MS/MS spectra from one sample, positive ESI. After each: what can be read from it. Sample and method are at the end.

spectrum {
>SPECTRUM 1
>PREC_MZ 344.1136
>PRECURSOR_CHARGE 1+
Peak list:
peak 89.0599 8 C4H9O2+
peak 105.0336 16 C7H5O+
peak 133.0858 5
peak 163.0756 20 C10H11O2+
peak 298.0705 8 C16H12NO5+ (C2H6O lost)
peak 316.0816 100 C16H14NO6+ (C2H4 lost)
peak 317.0852 19
}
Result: Likely formula C18H17NO6 ([M+H]+, ion C18H18NO6+). Confidence 0.77. Retention time: 3.3 min.

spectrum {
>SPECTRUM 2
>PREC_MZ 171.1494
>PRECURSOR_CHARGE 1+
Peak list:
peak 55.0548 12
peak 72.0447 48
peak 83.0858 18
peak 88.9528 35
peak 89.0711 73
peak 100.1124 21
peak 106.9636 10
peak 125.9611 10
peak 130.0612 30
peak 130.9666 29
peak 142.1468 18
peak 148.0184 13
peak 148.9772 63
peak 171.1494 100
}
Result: Likely formula C9H18N2O ([M+H]+, ion C9H19N2O+). Retention time: 3.2 min.

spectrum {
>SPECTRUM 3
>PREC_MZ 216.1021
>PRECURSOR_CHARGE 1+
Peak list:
peak 72.0811 3
peak 80.9481 4
peak 111.0441 3 C6H7O2+
peak 123.0805 2 C8H11O+ (C5H3NO lost)
peak 155.0707 4
peak 157.0262 1
peak 172.1122 2 C12H14N+ (CO2 lost)
peak 173.0808 5
peak 188.1072 26 C12H14NO+ (CO lost)
peak 189.1107 3
peak 216.1024 100 C13H14NO2+ precursor
}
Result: Best ion formula, uncertain: C13H14NO2+. Confidence 0.53. Retention time: 3.3 min.

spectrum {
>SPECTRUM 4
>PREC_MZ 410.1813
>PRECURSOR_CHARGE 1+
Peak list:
peak 178.0865 49 C10H12NO2+
peak 204.1021 36 C12H14NO2+
peak 228.1022 26 C14H14NO2+
peak 256.0968 25
peak 272.0916 21
peak 300.0865 47
peak 304.1178 25 C16H18NO5+
peak 318.1338 21 C17H20NO5+ (C3H8O3 lost)
peak 332.1128 35 C17H18NO6+ (C3H10O2 lost)
peak 346.1288 34 C18H20NO6+ (C2H8O2 lost)
peak 350.1603 100 C18H24NO6+ (C2H4O2 lost)
peak 351.1635 26
peak 378.1551 42 C19H24NO7+ (CH4O lost)
peak 382.1864 48 C19H28NO7+ (CO lost)
}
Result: Likely formula C20H27NO8 ([M+H]+, ion C20H28NO8+). Confidence 0.85. Retention time: 3.3 min.

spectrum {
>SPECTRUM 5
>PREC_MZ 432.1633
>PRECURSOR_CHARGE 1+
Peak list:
peak 160.1125 8 C11H14N+
peak 188.1073 12 C12H14NO+
peak 202.1226 7 C13H16NO+
peak 204.1020 40 C12H14NO2+
peak 218.1178 7 C13H16NO2+
peak 222.1131 17 C12H16NO3+
peak 226.0841 8 C12H13NNaO2+
peak 236.1288 17 C13H18NO3+
peak 249.0370 8 C10H10NaO6+
peak 309.0967 7
peak 354.1312 6 C18H21NNaO5+ (C2H6O3 lost)
peak 400.1370 100 C19H23NNaO7+ (CH4O lost)
peak 401.1410 29
peak 432.1631 24 C20H27NNaO8+ precursor
}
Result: Likely formula C20H27NO8 ([M+Na]+, ion C20H27NNaO8+). Another ion of the same compound would help confirm this. Confidence 0.78. Retention time: 3.3 min.

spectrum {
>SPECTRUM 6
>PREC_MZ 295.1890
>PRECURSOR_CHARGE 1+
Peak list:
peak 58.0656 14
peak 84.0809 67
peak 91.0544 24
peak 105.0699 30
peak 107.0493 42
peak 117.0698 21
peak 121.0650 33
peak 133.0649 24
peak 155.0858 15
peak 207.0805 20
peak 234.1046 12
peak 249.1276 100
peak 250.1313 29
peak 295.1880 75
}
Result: Small ions: 117.0698 C9H9+, 105.0699 C8H9+, 91.0544 C7H7+, 84.0809 C5H10N+, 58.0656 C3H8N+. Commonly read as 91.0544 (benzyl or tropylium), 84.0809 (lysine or pipecolate immonium), though other structures fit. No formula scored well. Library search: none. Retention time: 3.2 min.

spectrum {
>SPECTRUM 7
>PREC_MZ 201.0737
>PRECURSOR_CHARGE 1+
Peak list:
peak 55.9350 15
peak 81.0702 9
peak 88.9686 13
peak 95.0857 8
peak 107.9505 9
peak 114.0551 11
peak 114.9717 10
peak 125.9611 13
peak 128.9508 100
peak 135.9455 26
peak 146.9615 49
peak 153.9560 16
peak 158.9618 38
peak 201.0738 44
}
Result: Reads as inorganic or metal-containing ion. Confidence 0.80. Retention time: 3.3 min.

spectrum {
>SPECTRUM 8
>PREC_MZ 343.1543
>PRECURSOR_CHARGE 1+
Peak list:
peak 87.0441 5 C4H7O2+
peak 89.0599 27
peak 105.0337 57 C7H5O+
peak 106.0369 6
peak 133.0860 18
peak 163.0756 100 C10H11O2+
peak 164.0790 10
peak 177.1125 5
peak 314.0650 6
peak 316.0830 9
peak 327.2019 5
}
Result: Tentatively Di(propylene glycol) dibenzoate, CC(COCC(C)OC(=O)c1ccccc1)OC(=O)c1ccccc1 (C20H22O5, [M+H]+). Confidence 0.58. Retention time: 3.4 min.
Structure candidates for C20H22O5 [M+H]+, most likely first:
Di(propylene glycol) dibenzoate, CC(COCC(C)OC(=O)c1ccccc1)OC(=O)c1ccccc1 58%
2-(2-benzoyloxypropoxy)propyl benzoate, CC(COC(=O)c1ccccc1)OCC(C)OC(=O)c1ccccc1 11%
3-(3-benzoyloxypropoxy)propyl benzoate, O=C(OCCCOCCCOC(=O)c1ccccc1)c1ccccc1 10%
2-(1-benzoyloxypropan-2-yloxy)propyl benzoate, CC(COC(=O)c1ccccc1)OC(C)COC(=O)c1ccccc1 9%
not listed 12%

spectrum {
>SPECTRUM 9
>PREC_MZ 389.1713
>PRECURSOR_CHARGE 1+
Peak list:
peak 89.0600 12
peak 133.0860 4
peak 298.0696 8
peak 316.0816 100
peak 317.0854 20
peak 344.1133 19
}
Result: Losses from the precursor: C2H7N to 344.1133. Small ions: 89.0600 C4H9O2+. Ranked ion formulas (unconfirmed): C20H25N2O6+ 0.13. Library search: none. Retention time: 3.3 min.

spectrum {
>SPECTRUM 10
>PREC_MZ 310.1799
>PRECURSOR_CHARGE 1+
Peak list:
peak 58.0657 22 C3H8N+
peak 73.0288 6 C3H5O2+
peak 88.0759 100 C4H10NO+
peak 89.0599 8
peak 89.0791 5
peak 108.0448 5 C6H6NO+
peak 133.0858 4
peak 156.0116 16
peak 156.0771 19
}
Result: Best ion formula, uncertain: C20H24NO2+. Confidence 0.68. Retention time: 3.4 min.

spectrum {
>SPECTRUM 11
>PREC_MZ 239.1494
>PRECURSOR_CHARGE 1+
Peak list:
peak 59.0496 18 C3H7O+
peak 73.0288 22 C3H5O2+
peak 87.0442 5 C4H7O2+
peak 89.0599 100 C4H9O2+ (piece *CCOCCO)
peak 90.0631 6
peak 105.0337 31 C7H5O+
peak 133.0861 46 C6H13O3+ (piece *CCOCCOCCO)
peak 163.0756 26
peak 195.1229 27 C8H19O5+ (C2H4O lost)
peak 239.1489 6 C10H23O6+ precursor
}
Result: [M+H]+ of C10H22O6, probably pentaethylene glycol, OCCOCCOCCOCCOCCO. Confidence 0.71. Retention time: 3.2 min.
Structure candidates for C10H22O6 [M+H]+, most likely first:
pentaethylene glycol, OCCOCCOCCOCCOCCO 71%
not listed 29%

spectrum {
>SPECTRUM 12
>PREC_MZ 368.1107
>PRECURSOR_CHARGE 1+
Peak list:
peak 90.9767 3
peak 172.1471 2
peak 217.1632 2
peak 220.9363 2
peak 350.1000 15 C18H17NNaO5+ (H2O lost)
peak 368.1109 100 C18H19NNaO6+ precursor
}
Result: Best ion formula, uncertain: C18H19NNaO6+. A better scan would help confirm this. Confidence 0.68. Retention time: 3.1 min.

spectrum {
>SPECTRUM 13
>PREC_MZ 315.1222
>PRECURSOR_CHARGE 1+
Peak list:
peak 105.0336 16 C7H5O+ benzoyl
peak 149.0600 100 C9H9O2+ (piece *CCOC(=O)c1ccccc1)
peak 150.0634 11
}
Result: [M+H]+ of C18H18O5, probably Diethylene glycol dibenzoate, O=C(OCCOCCOC(=O)c1ccccc1)c1ccccc1. Confidence 0.84. Retention time: 3.3 min.
Structure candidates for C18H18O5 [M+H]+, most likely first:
Diethylene glycol dibenzoate, O=C(OCCOCCOC(=O)c1ccccc1)c1ccccc1 84%
not listed 16%

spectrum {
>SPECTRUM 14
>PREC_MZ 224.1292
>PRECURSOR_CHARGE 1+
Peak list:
peak 58.0657 14 C3H8N+
peak 73.0288 24 C3H5O2+
peak 79.0546 10 C6H7+
peak 89.0598 10
peak 93.0701 29 C7H9+
peak 113.9638 26
peak 121.0649 22 C8H9O+
peak 131.9742 6
peak 141.9589 22
peak 155.9752 6
peak 159.9696 20
peak 165.0549 44 C9H9O3+ (C3H9N lost)
peak 200.9730 10
peak 224.1286 100 C12H18NO3+ precursor
}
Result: Best ion formula, uncertain: C12H18NO3+. Confidence 0.85. Retention time: 3.2 min.

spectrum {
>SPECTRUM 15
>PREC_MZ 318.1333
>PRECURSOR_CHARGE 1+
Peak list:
peak 163.0993 8
peak 189.9722 8
peak 200.1067 5 C13H14NO+
peak 228.1023 9 C14H14NO2+ (C3H6O3 lost)
peak 272.0915 50 C15H14NO4+ (C2H6O lost)
peak 273.0950 9
peak 290.1021 100 C15H16NO5+ (C2H4 lost)
peak 291.1052 19
peak 318.1338 39 C17H20NO5+ precursor
}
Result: Likely formula C17H19NO5 ([M+H]+, ion C17H20NO5+). Confidence 0.88. Retention time: 3.2 min.

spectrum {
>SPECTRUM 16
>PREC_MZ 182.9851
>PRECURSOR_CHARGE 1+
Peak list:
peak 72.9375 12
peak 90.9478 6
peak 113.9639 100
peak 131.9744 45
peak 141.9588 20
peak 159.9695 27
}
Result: Reads as inorganic or metal-containing ion. Confidence 0.80. Retention time: 3.2 min.

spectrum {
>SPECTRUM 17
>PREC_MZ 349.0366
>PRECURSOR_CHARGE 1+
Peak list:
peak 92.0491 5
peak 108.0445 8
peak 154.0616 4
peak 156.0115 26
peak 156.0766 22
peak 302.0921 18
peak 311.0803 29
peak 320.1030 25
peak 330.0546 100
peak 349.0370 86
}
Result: Best ion formula, uncertain: C12H14KN4O4S+. Much of the strong signal is not assigned to this ion. Retention time: 3.1 min.

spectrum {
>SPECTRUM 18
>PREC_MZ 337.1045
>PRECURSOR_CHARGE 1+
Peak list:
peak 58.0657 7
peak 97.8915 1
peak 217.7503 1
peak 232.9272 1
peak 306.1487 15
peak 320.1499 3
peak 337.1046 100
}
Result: The ion is C18H18NaO5+. Another ion of the same compound would help confirm this. Retention time: 3.1 min.

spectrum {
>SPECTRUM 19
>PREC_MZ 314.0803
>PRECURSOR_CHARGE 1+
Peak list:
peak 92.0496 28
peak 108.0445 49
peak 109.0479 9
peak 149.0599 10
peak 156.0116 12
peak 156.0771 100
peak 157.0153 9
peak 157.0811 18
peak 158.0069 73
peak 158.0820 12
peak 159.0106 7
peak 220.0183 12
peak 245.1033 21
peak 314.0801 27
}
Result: Small ions: 158.0820 C7H12NO3+, 92.0496 C6H6N+. Ranked ion formulas (unconfirmed): C12H16N3O5S+ 0.44. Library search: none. Retention time: 3.1 min.

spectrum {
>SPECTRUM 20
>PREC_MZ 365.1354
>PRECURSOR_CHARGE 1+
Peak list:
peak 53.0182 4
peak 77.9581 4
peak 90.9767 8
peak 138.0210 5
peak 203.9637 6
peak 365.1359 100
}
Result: Best ion formula, uncertain: C20H22NaO5+. Another ion of the same compound would help confirm this. Retention time: 3.2 min.

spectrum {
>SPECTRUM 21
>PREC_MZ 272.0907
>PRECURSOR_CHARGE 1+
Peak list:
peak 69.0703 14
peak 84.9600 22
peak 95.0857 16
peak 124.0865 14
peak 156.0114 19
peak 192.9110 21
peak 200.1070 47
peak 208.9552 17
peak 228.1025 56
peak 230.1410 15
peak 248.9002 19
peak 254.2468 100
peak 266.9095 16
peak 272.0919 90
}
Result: Best ion formula, uncertain: C15H14NO4+. A better scan would help confirm this. Retention time: 3.3 min.

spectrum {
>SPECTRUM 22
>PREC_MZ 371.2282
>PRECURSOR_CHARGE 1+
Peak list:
peak 50.9462 5
peak 73.0287 26 C3H5O2+
peak 87.0445 7 C4H7O2+
peak 89.0599 100 C4H9O2+
peak 124.0870 12
peak 133.0859 62 C6H13O3+
peak 163.0074 6
peak 177.1126 9 C8H17O4+
peak 188.1070 6
peak 327.2015 11 C14H31O8+ (C2H4O lost)
peak 349.7147 6
peak 369.4238 5
}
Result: Tentatively Octaethylene glycol, OCCOCCOCCOCCOCCOCCOCCOCCO (C16H34O9, [M+H]+). Confidence 0.65. Retention time: 3.3 min.
Structure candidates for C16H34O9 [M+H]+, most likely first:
Octaethylene glycol, OCCOCCOCCOCCOCCOCCOCCOCCO 65%
not listed 35%

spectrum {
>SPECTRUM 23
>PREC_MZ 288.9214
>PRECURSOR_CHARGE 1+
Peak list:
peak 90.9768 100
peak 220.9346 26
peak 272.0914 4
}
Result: Reads as inorganic or metal-containing ion. A better scan would help confirm this. Confidence 0.78. Retention time: 3.4 min.

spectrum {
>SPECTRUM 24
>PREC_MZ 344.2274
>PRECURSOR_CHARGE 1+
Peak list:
peak 89.0599 38 C4H9O2+ (piece *CCOCCO)
peak 105.0337 70 C7H5O+
peak 106.0369 4
peak 133.0860 22 C6H13O3+ (piece *CCOCCOCCO)
peak 163.0755 100 C10H11O2+
peak 164.0789 18
peak 327.2007 13 C14H31O8+ (NH3 lost)
}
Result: [M+NH4]+ of C14H30O8, probably heptaethylene glycol, OCCOCCOCCOCCOCCOCCOCCO. Confidence 0.89. Retention time: 3.5 min.
Structure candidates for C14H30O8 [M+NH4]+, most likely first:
heptaethylene glycol, OCCOCCOCCOCCOCCOCCOCCO 89%
not listed 11%

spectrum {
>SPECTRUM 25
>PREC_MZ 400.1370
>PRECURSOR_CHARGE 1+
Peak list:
peak 153.0161 4 C5H6NaO4+
peak 185.0422 44 C6H10NaO5+
peak 188.1072 7 C12H14NO+
peak 216.1023 100 C13H14NO2+
peak 217.1056 16
peak 226.0846 6 C12H13NNaO2+
peak 238.0843 11 C13H13NNaO2+
peak 239.0917 24 C12H15O5+
peak 240.0986 7 C13H15NNaO2+
peak 400.1372 22 C19H23NNaO7+ precursor
}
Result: Likely formula C19H23NO7 ([M+Na]+, ion C19H23NNaO7+). Confidence 0.85. Retention time: 3.3 min.

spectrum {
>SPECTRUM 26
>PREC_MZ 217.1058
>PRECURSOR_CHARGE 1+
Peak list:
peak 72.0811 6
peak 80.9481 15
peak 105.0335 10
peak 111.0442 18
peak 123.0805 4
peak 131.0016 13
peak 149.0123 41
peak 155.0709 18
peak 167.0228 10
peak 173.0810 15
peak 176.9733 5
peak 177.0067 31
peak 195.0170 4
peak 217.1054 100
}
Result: Small ions: 155.0709 C8H11O3+, 72.0811 C4H10N+. No formula scored well. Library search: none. Retention time: 3.3 min.

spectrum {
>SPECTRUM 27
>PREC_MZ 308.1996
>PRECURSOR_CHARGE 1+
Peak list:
peak 58.0657 39 C3H8N+
peak 59.0497 24 C3H7O+
peak 59.8911 6
peak 84.0807 7 C5H10N+
peak 87.0442 10
peak 112.0760 5 C6H10NO+
peak 117.0912 5
peak 191.0860 7 C15H11+
peak 216.0937 9
peak 231.1170 24 C18H15+ (C3H11NO lost)
peak 276.1750 100 C20H22N+ (CH4O lost)
peak 277.1775 27
peak 308.2002 28 C21H26NO+ precursor
}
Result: Likely formula C21H25NO ([M+H]+, ion C21H26NO+). Confidence 0.70. Retention time: 3.4 min.
Structure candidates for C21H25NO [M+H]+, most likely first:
COC1(CCCN(C)C)c2ccccc2C=Cc2ccccc21 (in silico) 14%
not listed 86%

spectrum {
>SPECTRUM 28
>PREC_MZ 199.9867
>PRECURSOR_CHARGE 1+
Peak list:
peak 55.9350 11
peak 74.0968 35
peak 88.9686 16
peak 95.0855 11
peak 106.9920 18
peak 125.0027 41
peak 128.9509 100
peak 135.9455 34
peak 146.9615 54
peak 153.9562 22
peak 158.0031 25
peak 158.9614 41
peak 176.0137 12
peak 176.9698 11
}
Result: Likely iron adduct ion: FeC5H8N2O3+. Confidence 0.95. Retention time: 3.3 min.

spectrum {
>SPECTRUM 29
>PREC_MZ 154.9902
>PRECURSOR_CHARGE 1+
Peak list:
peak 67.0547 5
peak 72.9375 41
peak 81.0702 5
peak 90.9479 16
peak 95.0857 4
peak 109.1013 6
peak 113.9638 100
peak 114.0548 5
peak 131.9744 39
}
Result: Reads as inorganic or metal-containing ion. Confidence 0.80. Retention time: 3.3 min.

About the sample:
Source: Mus musculus
Instrument: Q Exactive
Sample: run type: standard; strain: C57BL/6N; method: C18 UHPLC, Q Exactive, positive mode; material: feces
Project: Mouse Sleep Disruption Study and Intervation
